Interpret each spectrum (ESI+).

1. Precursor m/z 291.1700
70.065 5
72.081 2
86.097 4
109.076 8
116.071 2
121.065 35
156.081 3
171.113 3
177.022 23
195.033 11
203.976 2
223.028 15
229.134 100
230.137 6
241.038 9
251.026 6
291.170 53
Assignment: C16H23N2O3+; most likely C16H22N2O3 as [M+H]+. No structure assigned. A better scan would help confirm this. Estimated probability 0.80. Elutes at 140 s.
Chance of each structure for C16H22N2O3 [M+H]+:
CN1CCC(C(=O)NC(Cc2ccccc2)C(=O)O)CC1: 0.09
3-phenyl-2-[(2-piperidin-4-ylacetyl)amino]propanoic acid, O=C(CC1CCNCC1)NC(Cc1ccccc1)C(=O)O (in silico): 0.04
3-phenyl-2-(3-pyrrolidin-3-ylpropanoylamino)propanoic acid, O=C(CCC1CCNC1)NC(Cc1ccccc1)C(=O)O: 0.03
other: 0.84
Peak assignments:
291.170 precursor
229.134 C14H17N2O+
121.065 C8H9O+
109.076 C6H9N2+
70.065 C4H8N+

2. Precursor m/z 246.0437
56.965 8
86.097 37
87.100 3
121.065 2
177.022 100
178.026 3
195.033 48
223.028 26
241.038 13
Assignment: Likely calcium adduct ion: CaC11H12NO3+. Estimated probability 0.63. Elutes at 139 s.

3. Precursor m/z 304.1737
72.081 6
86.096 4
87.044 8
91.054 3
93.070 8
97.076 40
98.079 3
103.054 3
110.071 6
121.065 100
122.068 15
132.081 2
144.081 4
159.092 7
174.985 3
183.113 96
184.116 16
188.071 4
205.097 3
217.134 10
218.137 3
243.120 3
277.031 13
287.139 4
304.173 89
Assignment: Best ion formula, uncertain: C17H23N2O3+. The selected precursor is its M+1 isotope peak. Estimated probability 0.69. Elutes at 141 s.

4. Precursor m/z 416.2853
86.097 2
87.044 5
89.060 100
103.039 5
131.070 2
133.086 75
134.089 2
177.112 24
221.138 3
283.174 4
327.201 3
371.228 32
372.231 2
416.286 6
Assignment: C18H42NO9+; most likely C18H38O9 as [M+NH4]+. No structure assigned. Class: Organooxygen compounds. Estimated probability 0.84. Elutes at 142 s.
Chance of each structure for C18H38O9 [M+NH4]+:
3,6,9,12,15,18,21,24-octaoxahexacosan-1-ol, CCOCCOCCOCCOCCOCCOCCOCCOCCO: 0.41
other: 0.59
Peak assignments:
416.286 precursor
371.228 C16H35O9+
177.112 C8H17O4+
103.039 C4H7O3+
89.060 C4H9O2+
87.044 C4H7O2+

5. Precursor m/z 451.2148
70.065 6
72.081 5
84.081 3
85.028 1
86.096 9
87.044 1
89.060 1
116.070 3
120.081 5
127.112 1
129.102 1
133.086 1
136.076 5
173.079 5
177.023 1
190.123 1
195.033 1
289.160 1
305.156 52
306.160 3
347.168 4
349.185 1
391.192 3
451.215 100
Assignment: Neutral losses: C6H10O4 to 305.156. Fragments with one fitting formula: 136.076 C8H10NO+, 120.081 C8H10N+, 86.096 C5H12N+, 84.081 C5H10N+, 72.081 C4H10N+, 70.065 C4H8N+. Commonly read as 86.096 (leucine or isoleucine immonium), though other structures fit. No formula scored well. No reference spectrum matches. Elutes at 141 s.

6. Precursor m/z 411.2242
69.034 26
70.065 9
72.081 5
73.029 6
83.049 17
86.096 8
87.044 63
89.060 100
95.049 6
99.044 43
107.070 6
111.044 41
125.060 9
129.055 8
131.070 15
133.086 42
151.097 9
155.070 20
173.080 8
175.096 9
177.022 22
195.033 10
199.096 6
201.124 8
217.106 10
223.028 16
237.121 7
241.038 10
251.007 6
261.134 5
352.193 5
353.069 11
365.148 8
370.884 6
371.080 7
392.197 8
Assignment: C18H35O10+; most likely C18H34O10 as [M+H]+. No structure assigned. Estimated probability 0.85. Elutes at 141 s.
Chance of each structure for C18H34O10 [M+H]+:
OCCOCCOCCOC1COC2C(OCCOCCOCCO)COC12 (in silico): 0.10
other: 0.90
Peak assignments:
261.134 C12H21O6+
199.096 C10H15O4+
175.096 C8H15O4+
173.080 C8H13O4+
155.070 C8H11O3+
151.097 C6H15O4+
131.070 C6H11O3+
129.055 C6H9O3+
125.060 C7H9O2+
111.044 C6H7O2+
107.070 C4H11O3+
99.044 C5H7O2+
95.049 C6H7O+
89.060 C4H9O2+
87.044 C4H7O2+
83.049 C5H7O+
73.029 C3H5O2+
69.034 C4H5O+

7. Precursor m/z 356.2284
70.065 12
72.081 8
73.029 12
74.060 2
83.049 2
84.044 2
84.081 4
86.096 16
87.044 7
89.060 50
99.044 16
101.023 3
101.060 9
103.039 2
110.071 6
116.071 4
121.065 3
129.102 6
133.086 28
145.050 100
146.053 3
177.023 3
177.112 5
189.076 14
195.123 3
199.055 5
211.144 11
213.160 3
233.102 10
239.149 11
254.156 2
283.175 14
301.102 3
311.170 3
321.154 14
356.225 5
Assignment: C15H34NO8+; most likely C15H30O8 as [M+NH4]+. No structure assigned. Estimated probability 0.78. Elutes at 141 s.
Chance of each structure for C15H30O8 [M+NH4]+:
CCOC(=O)CCOCCOCCOCCOCCOCCO: 0.11
other: 0.89
Peak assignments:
356.225 precursor
283.175 C12H27O7+
239.149 C10H23O6+
189.076 C8H13O5+
177.112 C8H17O4+
145.050 C6H9O4+
101.060 C5H9O2+
99.044 C5H7O2+
89.060 C4H9O2+
87.044 C4H7O2+
73.029 C3H5O2+

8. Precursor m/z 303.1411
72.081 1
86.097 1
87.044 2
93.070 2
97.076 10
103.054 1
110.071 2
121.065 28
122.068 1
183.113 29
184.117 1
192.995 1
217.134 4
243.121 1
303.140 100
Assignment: Composition C12H24NaO7+; not identified further. This ion alone may not settle the call. Elutes at 142 s.

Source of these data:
Species: Homo sapiens
MS platform: Q Exactive
Study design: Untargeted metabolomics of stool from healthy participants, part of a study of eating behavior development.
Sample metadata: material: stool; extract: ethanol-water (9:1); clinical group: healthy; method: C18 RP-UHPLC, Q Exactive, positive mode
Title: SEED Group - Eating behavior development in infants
Tags: Metabolomics
